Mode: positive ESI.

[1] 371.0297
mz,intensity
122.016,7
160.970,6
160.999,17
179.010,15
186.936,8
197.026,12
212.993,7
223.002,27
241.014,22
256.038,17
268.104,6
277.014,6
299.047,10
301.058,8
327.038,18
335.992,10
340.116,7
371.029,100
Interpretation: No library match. Formula: undetermined. Mass differences fit H2O + NH3 to 335.992, CO2 to 327.038. Retention time: 1.0 min.

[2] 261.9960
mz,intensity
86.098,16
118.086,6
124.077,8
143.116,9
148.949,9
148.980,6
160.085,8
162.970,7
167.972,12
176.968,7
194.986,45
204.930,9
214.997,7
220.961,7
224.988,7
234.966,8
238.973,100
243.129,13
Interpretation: Reads as inorganic or metal-containing ion. Retention time: 1.1 min.

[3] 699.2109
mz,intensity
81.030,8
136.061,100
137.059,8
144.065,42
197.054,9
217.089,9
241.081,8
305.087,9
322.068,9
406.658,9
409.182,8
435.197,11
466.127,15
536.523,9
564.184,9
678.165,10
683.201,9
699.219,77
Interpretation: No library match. Formula: undetermined. Small ions: 144.065 C6H10NO3+. Retention time: 2.3 min.

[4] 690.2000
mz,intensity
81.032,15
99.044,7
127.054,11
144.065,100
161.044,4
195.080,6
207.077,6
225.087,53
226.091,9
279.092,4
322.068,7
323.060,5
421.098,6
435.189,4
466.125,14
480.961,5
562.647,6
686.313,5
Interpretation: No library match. Formula: undetermined. Small ions: 144.065 C6H10NO3+, 127.054 C10H7+, 99.044 C5H7O2+. Retention time: 2.4 min.

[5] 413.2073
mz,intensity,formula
121.028,100,C7H5O2+
122.032,5,
150.092,5,
168.101,9,C9H14NO2+
169.102,3,
234.169,4,
259.124,3,
275.172,31,
276.178,9,
293.186,32,C16H25N2O3+
294.188,4,
411.222,4,
413.207,43,C23H29N2O5+ precursor
Interpretation: Ion C23H29N2O5+, likely [M+H]+ of C23H28N2O5; structure open. Class: Benzene and substituted derivatives. Retention time: 3.8 min.

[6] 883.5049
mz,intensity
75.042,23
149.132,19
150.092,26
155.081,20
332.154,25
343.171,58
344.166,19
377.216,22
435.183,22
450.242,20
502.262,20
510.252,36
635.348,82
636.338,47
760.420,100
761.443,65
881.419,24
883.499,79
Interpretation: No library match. Formula: undetermined. Small ions: 150.092 C9H12NO+, 149.132 C11H17+. Retention time: 4.3 min.

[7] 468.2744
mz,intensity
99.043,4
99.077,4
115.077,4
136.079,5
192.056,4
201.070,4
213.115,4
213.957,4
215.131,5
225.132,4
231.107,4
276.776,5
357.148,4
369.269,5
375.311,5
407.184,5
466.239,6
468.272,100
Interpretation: Best ion formula, uncertain: C26H39NNaO5+. This ion alone may not settle the call. Retention time: 4.5 min.

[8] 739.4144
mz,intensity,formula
185.136,4,
285.180,4,
296.214,4,
341.210,12,C22H29O3+
342.212,9,
345.248,5,
362.239,4,
363.253,10,C22H35O4+
376.244,6,
377.249,6,C26H33O2+
378.260,6,
381.203,100,
382.205,16,
383.221,12,C24H31O4+
385.233,8,C22H34NaO4+
399.216,42,C24H31O5+
400.209,7,
739.419,35,C44H60NaO8+ precursor
Interpretation: Best ion formula, uncertain: C44H60NaO8+. This ion alone may not settle the call. Retention time: 4.6 min.

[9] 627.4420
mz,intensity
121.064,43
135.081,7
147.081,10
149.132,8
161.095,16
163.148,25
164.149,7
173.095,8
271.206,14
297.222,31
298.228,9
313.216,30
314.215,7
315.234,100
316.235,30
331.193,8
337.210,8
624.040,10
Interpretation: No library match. Formula: undetermined. Small ions: 163.148 C12H19+, 149.132 C11H17+, 135.081 C9H11O+. Retention time: 5.2 min.

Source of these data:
Sample origin: Homo sapiens
Acquired on: maXis impact HD
Study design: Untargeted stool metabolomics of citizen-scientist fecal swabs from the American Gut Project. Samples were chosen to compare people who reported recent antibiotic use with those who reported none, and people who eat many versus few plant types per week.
Material: stool (fecal swab)
Method: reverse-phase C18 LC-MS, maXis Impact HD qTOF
Extract: 90% ethanol-water
Title: American Gut Phase 1 - Metabolomics
Keywords: human, stool, fecal, metabolome
